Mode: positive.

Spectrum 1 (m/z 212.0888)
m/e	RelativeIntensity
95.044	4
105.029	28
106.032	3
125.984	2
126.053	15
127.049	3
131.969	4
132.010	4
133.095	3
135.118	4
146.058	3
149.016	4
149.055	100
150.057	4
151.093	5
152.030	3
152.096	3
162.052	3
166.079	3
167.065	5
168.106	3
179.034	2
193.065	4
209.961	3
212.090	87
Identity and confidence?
C10H14NO4+; most likely C10H10O4 as [M+NH4]+. No structure assigned. Some main peaks are unassigned, so the spectrum may be mixed. Elutes at 29 s.

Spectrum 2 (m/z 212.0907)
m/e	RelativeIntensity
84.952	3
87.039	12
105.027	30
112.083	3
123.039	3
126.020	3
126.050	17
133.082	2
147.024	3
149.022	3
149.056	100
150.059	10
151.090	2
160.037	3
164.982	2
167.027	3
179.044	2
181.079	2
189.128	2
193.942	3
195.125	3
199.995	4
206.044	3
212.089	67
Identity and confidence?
C10H14NO4+; most likely C10H10O4 as [M+NH4]+. No structure assigned. Some main peaks are unassigned, so the spectrum may be mixed. Elutes at 30 s.

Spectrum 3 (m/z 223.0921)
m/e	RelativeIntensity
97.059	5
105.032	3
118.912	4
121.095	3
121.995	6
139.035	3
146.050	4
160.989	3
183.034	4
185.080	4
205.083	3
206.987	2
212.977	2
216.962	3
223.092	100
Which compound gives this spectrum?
Tentative composition C10H16NaO4+. A better scan would help confirm this. Elutes at 122 s.

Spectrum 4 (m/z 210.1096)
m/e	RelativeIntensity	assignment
83.049	5	C5H7O+
97.980	5
105.029	24
109.058	6
133.097	6
134.013	6
149.057	100	C7H10NaO2+ (loss of C2H7NO)
157.072	4
169.974	5
175.080	6
183.080	5
191.031	6
191.144	4
203.055	7
210.111	51	C9H17NNaO3+ (precursor)
Identity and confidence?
Tentative composition C9H17NNaO3+. A better scan would help confirm this. Elutes at 120 s.

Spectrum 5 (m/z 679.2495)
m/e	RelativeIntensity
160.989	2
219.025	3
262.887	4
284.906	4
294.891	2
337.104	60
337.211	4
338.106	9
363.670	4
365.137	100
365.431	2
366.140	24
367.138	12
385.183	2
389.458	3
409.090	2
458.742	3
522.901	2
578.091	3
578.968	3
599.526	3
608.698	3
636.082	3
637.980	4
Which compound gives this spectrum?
Ranked ion formulas (unconfirmed): C35H39N2O12+ (59% of fragment height). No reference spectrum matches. Elutes at 39 s.

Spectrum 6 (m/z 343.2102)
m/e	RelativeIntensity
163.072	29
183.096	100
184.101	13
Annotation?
Ion formula C16H32NaO6+; adduct and structure open. A better scan would help confirm this. Some main peaks are unassigned, so the spectrum may be mixed. Elutes at 89 s.

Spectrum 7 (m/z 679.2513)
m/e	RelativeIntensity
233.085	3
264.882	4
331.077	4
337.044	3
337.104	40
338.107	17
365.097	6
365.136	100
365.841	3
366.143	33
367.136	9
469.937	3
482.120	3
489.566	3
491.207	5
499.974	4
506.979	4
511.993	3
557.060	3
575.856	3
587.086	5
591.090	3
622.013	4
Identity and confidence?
Tentative composition C35H35N8O5S+. A better scan would help confirm this. Elutes at 97 s.
Chance of each structure for C35H34N8O5S [M+H]+: [C-]#[N+]C(=Cc1cc2c(s1)-c1ccc(N(C)CCOC(=O)NCc3ccc(COc4nc(N)nc5nc[nH]c45)cc3)cc1C2(C)C)C(=O)OC 7% | COC(=O)C(C#N)=Cc1cc2c(s1)-c1ccc(N(C)CCOC(=O)NCc3ccc(COc4nc(N)nc5nc[nH]c45)cc3)cc1C2(C)C 3% | not listed 90%

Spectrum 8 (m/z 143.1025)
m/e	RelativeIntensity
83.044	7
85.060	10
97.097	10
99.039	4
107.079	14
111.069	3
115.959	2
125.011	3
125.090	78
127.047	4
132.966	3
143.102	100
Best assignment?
Tentative composition C6H16NaO2+. Another ion of the same compound would help confirm this. Elutes at 84 s.

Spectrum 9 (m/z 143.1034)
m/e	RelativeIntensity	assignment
85.056	17
87.043	7
91.941	8
97.063	10	C4H10NaO+ (loss of C2H6O)
97.097	22
102.940	7
107.081	31
113.957	9
118.934	8
125.091	87	C6H14NaO+ (loss of H2O)
126.095	8
127.073	5	C5H12NaO2+ (loss of CH4)
131.001	10
132.968	7
143.103	100	C6H16NaO2+ (precursor)
What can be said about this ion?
Tentative composition C6H16NaO2+. Another ion of the same compound would help confirm this. Elutes at 83 s.

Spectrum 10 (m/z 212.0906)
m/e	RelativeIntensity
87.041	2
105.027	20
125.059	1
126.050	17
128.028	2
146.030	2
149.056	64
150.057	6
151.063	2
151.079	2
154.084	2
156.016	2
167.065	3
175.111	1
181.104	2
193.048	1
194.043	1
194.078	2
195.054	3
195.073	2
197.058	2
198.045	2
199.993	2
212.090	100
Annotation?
C10H14NO4+; most likely C10H10O4 as [M+NH4]+. No structure assigned. Elutes at 31 s.

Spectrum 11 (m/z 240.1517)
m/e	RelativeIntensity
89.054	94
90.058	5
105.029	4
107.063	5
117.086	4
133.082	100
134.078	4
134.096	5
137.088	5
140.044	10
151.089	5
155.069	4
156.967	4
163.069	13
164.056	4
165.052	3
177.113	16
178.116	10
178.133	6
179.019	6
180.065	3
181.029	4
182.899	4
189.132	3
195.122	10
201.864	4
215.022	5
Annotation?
By mass alone: 134.096 C9H12N+. Formula: undetermined. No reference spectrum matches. Elutes at 116 s.

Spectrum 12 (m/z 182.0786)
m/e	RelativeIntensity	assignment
91.049	3
96.039	4
99.073	4
101.031	3
102.965	3
119.045	15	C6H8NaO+ (loss of CH5NO2)
123.040	32	C5H8NaO2+ (loss of C2H5NO)
124.044	3
136.002	5
136.045	4
136.071	100
137.056	10	C6H10NaO2+ (loss of CH3NO)
137.074	3
138.079	3
147.040	22
148.038	3
150.951	3
157.970	6
159.939	2
159.964	5
164.071	5
165.051	94	C7H10NaO3+ (loss of NH3)
166.022	3
166.056	2
182.078	35	C7H13NNaO3+ (precursor)
Which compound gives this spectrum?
Tentative composition C7H13NNaO3+. A better scan would help confirm this. Elutes at 23 s.

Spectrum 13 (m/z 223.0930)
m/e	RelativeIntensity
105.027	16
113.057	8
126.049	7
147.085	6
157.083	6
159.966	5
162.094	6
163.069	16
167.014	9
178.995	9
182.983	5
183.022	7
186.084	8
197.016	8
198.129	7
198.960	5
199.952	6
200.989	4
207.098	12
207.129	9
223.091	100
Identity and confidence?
Tentative composition C10H16NaO4+. A better scan would help confirm this. Elutes at 121 s.

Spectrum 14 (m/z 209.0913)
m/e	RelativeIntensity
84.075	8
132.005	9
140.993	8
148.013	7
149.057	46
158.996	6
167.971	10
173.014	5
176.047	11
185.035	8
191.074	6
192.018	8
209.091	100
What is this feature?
Tentative composition C10H13N2O3+. A better scan would help confirm this. Elutes at 30 s.

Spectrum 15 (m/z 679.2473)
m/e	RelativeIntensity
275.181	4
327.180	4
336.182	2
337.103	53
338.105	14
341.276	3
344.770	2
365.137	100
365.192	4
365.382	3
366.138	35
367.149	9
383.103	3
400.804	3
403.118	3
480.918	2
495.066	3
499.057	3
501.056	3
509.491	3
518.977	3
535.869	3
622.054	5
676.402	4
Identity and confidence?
Tentative composition C35H35N8O5S+. A better scan would help confirm this. Elutes at 96 s.
Chance of each structure for C35H34N8O5S [M+H]+: [C-]#[N+]C(=Cc1cc2c(s1)-c1ccc(N(C)CCOC(=O)NCc3ccc(COc4nc(N)nc5nc[nH]c45)cc3)cc1C2(C)C)C(=O)OC 9% | COC(=O)C(C#N)=Cc1cc2c(s1)-c1ccc(N(C)CCOC(=O)NCc3ccc(COc4nc(N)nc5nc[nH]c45)cc3)cc1C2(C)C 4% | not listed 87%

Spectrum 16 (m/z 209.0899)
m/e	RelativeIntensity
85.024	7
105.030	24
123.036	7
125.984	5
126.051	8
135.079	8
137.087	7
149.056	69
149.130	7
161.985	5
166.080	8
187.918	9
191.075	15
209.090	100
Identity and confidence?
Tentative composition C10H13N2O3+. A better scan would help confirm this. Elutes at 31 s.

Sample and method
Sample origin: Homo sapiens
MS platform: maXis
Study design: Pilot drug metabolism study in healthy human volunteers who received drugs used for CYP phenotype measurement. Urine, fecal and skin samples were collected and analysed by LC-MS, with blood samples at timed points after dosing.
Material: skin
Clinical group: healthy
Dataset: DrugMetabolism
